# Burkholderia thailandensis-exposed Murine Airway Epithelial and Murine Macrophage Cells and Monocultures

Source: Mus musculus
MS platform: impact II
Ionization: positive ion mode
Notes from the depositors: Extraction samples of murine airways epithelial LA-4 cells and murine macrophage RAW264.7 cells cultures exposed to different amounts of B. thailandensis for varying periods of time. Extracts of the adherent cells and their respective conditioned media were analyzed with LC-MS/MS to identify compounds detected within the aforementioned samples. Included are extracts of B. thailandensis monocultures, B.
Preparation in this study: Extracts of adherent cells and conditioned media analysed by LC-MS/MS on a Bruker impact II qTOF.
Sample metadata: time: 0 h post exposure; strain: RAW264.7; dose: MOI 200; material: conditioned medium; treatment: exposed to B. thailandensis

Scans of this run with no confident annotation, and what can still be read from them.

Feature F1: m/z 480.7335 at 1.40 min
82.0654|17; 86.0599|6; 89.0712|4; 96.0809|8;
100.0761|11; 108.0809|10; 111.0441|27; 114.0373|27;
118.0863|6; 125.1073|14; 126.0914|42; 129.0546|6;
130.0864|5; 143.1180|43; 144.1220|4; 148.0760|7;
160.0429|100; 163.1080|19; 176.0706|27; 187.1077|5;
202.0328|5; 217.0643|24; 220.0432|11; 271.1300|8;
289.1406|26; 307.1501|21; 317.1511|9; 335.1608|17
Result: Small ions: 163.1080 C6H15N2O3+, 143.1180 C7H15N2O+, 129.0546 C6H9O3+, 126.0914 C7H12NO+, 125.1073 C7H13N2+, 118.0863 C5H12NO2+, 111.0441 C6H7O2+, 108.0809 C7H10N+, 100.0761 C5H10NO+, 96.0809 C6H10N+, 86.0599 C4H8NO+, 82.0654 C5H8N+. No confident formula. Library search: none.

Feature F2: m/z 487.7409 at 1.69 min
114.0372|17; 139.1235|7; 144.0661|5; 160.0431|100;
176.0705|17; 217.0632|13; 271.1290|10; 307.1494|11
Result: Small ions: 144.0661 C6H10NO3+, 139.1235 C8H15N2+. No confident formula. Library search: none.

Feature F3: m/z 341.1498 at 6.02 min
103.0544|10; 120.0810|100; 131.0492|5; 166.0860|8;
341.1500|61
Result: Ion formula probably C19H21N2O4+.
Peaks:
- 103.0544: C8H7+
- 120.0810: C8H10N+
- 131.0492: C9H7O+
- 166.0860: C9H12NO2+
- 341.1500: C19H21N2O4+ precursor

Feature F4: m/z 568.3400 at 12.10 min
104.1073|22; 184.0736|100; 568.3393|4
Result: Probably LPC 22:6, C30H50NO7P, as [M+H]+.
Peaks:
- 104.1073: C5H14NO+
- 184.0736: C5H15NO4P+
- 568.3393: C30H51NO7P+ precursor

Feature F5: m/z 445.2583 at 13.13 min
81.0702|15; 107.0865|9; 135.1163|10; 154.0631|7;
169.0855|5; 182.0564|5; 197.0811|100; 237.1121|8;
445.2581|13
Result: Ion formula probably C26H37O6+.
Peaks:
- 81.0702: C6H9+
- 107.0865: C8H11+
- 135.1163: C10H15+
- 169.0855: C9H13O3+
- 197.0811: C10H13O4+
- 237.1121: C13H17O4+
- 445.2581: C26H37O6+ precursor

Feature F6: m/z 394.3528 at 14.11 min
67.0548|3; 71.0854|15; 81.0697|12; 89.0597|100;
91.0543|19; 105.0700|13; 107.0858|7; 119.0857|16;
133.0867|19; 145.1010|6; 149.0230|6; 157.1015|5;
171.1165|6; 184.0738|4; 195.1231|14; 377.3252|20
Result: Ion formula probably C21H48NO5+.
Peaks:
- 71.0854: C5H11+
- 81.0697: C6H9+
- 91.0543: C7H7+
- 105.0700: C8H9+
- 107.0858: C8H11+
- 119.0857: C9H11+
- 145.1010: C11H13+
- 195.1231: C8H19O5+
- 377.3252: C21H45O5+
Candidates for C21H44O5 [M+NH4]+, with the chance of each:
- 2-[2-[2-(2-tridecoxyethoxy)ethoxy]ethoxy]ethanol, CCCCCCCCCCCCCOCCOCCOCCOCCO, p=0.10
- something else, p=0.90

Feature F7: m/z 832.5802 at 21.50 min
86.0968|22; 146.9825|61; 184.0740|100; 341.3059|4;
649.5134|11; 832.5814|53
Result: Ion formula probably C48H83NO8P+. A better scan would help confirm this.
Peaks:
- 86.0968: C5H12N+
- 184.0740: C5H15NO4P+
- 832.5814: C48H83NO8P+ precursor
